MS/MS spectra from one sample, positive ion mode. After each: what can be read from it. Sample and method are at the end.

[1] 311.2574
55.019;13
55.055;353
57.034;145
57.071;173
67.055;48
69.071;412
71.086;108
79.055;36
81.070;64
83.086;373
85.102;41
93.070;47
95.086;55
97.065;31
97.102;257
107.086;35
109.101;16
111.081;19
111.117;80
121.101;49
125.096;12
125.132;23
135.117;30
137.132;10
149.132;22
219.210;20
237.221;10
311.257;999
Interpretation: Tentatively the lipid MG 16:1 (C19H36O4, [M+H-H2O]+). Confidence 0.52. CE 27.5.
Annotated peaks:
  55.055: C4H7+
  57.034: C3H5O+
  57.071: C4H9+
  67.055: C5H7+
  69.071: C5H9+
  71.086: C5H11+
  79.055: C6H7+
  81.070: C6H9+
  83.086: C6H11+
  85.102: C6H13+
  93.070: C7H9+
  95.086: C7H11+
  97.065: C6H9O+
  97.102: C7H13+
  107.086: C8H11+
  111.081: C7H11O+
  111.117: C8H15+
  121.101: C9H13+
  125.132: C9H17+
  135.117: C10H15+
  149.132: C11H17+
  219.210: C16H27+ (loss of C3H8O3)
  311.257: precursor

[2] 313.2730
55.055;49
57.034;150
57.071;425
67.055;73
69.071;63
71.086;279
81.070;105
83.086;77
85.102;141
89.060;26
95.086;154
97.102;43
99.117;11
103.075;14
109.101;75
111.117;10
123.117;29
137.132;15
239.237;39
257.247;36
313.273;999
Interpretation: Probably MG 16:0, C19H38O4, as [M+H-H2O]+. Confidence 0.84. CE 27.5.
Annotated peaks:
  55.055: C4H7+
  57.034: C3H5O+
  57.071: C4H9+
  67.055: C5H7+
  69.071: C5H9+
  71.086: C5H11+
  81.070: C6H9+
  83.086: C6H11+
  85.102: C6H13+
  95.086: C7H11+
  97.102: C7H13+
  109.101: C8H13+
  123.117: C9H15+
  239.237: C16H31O+ (loss of C3H6O2)
  257.247: C16H33O2+ (loss of C3H4O)
  313.273: precursor

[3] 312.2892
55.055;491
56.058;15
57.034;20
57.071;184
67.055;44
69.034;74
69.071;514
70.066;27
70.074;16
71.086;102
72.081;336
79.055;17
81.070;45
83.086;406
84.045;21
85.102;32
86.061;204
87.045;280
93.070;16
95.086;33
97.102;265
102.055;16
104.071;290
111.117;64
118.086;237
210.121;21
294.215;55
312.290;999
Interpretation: Likely formula C19H37NO2 ([M+H]+, ion C19H38NO2+). Confidence 0.84. CE 27.5.
Annotated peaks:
  55.055: C4H7+
  57.071: C4H9+
  67.055: C5H7+
  69.034: C4H5O+
  69.071: C5H9+
  70.066: C4H8N+
  71.086: C5H11+
  72.081: C4H10N+
  81.070: C6H9+
  83.086: C6H11+
  84.045: C4H6NO+
  85.102: C6H13+
  86.061: C4H8NO+
  87.045: C4H7O2+
  95.086: C7H11+
  97.102: C7H13+
  104.071: C4H10NO2+
  111.117: C8H15+
  118.086: C5H12NO2+
  312.290: precursor
Candidates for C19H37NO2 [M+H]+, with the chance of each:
  CCCCCCCCCCCCC=CCNCCCC(=O)O (in silico) 0.10
  CCCCC=CCCCCCCCCNC(C(=O)O)C(C)C (in silico) 0.03
  none of these 0.87

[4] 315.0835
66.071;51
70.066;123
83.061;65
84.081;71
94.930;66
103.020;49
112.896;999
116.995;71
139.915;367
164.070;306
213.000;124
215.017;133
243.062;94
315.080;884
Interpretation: Low-mass fragments fit 84.081 C5H10N+, 83.061 C4H7N2+, 70.066 C4H8N+. CE 27.5.

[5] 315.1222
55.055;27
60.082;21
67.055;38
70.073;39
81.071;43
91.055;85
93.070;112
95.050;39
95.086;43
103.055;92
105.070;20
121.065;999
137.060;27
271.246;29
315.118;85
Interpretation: Likely formula C18H18O5 ([M+H]+, ion C18H19O5+). Confidence 0.79. CE 27.5.
Annotated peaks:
  81.071: C6H9+
  91.055: C7H7+
  93.070: C7H9+
  95.086: C7H11+
  103.055: C8H7+
  121.065: C8H9O+
Candidates, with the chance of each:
  p-Hydroxyphenethyl trans-ferulate, COc1cc(C=CC(=O)OCCc2ccc(O)cc2)ccc1O as [M+H]+ 0.21
  CC1OC=C(C=O)C(CC(=O)OCCc2ccc(O)cc2)C1C=O as [M+H-H2O]+ 0.03
  none of these 0.76

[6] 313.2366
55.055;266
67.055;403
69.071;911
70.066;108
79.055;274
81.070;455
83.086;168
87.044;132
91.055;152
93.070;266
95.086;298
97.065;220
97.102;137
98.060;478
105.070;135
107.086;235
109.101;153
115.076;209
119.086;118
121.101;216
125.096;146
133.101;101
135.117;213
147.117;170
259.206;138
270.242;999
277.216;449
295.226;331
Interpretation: Losses from the precursor: H2O to 295.226, 2 H2O to 277.216, 3 H2O to 259.206. Low-mass fragments fit 135.117 C10H15+, 121.101 C9H13+, 115.076 C6H11O2+, 109.101 C8H13+, 107.086 C8H11+, 105.070 C8H9+, 98.060 C5H8NO+, 97.102 C7H13+, 97.065 C6H9O+, 95.086 C7H11+, 93.070 C7H9+, 91.055 C7H7+, 87.044 C4H7O2+, 83.086 C6H11+, 81.070 C6H9+, 79.055 C6H7+, 70.066 C4H8N+, 69.071 C5H9+, 67.055 C5H7+. CE 27.5.

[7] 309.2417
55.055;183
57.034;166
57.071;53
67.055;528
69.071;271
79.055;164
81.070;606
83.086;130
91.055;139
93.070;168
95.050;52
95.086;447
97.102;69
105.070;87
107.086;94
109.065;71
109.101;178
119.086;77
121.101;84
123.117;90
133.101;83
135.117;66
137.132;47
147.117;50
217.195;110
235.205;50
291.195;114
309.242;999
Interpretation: Tentatively the lipid MG 16:2 (C19H34O4, [M+H-H2O]+). Confidence 0.58. CE 27.5.
Annotated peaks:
  55.055: C4H7+
  57.034: C3H5O+
  57.071: C4H9+
  67.055: C5H7+
  69.071: C5H9+
  79.055: C6H7+
  81.070: C6H9+
  83.086: C6H11+
  91.055: C7H7+
  93.070: C7H9+
  95.050: C6H7O+
  95.086: C7H11+
  97.102: C7H13+
  105.070: C8H9+
  107.086: C8H11+
  109.065: C7H9O+
  109.101: C8H13+
  119.086: C9H11+
  121.101: C9H13+
  123.117: C9H15+
  133.101: C10H13+
  135.117: C10H15+
  137.132: C10H17+
  147.117: C11H15+
  217.195: C16H25+ (loss of C3H8O3)
  235.205: C16H27O+ (loss of C3H6O2)
  309.242: precursor

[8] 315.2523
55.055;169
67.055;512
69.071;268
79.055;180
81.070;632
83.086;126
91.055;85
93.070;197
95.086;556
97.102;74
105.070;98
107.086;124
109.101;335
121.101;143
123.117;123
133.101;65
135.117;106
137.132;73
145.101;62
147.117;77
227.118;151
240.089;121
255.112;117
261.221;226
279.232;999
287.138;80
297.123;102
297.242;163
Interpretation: Tentatively the lipid FA 18:1;O2 (C18H34O4, [M+H]+). Confidence 0.53. CE 27.5.
Annotated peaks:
  55.055: C4H7+
  67.055: C5H7+
  69.071: C5H9+
  79.055: C6H7+
  81.070: C6H9+
  83.086: C6H11+
  91.055: C7H7+
  93.070: C7H9+
  95.086: C7H11+
  97.102: C7H13+
  105.070: C8H9+
  107.086: C8H11+
  109.101: C8H13+
  121.101: C9H13+
  123.117: C9H15+
  133.101: C10H13+
  135.117: C10H15+
  137.132: C10H17+
  145.101: C11H13+
  147.117: C11H15+
  261.221: C18H29O+ (loss of 3 H2O)
  279.232: C18H31O2+ (loss of 2 H2O)
  297.242: C18H33O3+ (loss of H2O)

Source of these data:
Species named by the depositors: Coriandrum sativum
Instrument: Q Exactive
Dataset: Reference metabolome of Coriandrum sativum, several tissues, redundant spectra removed
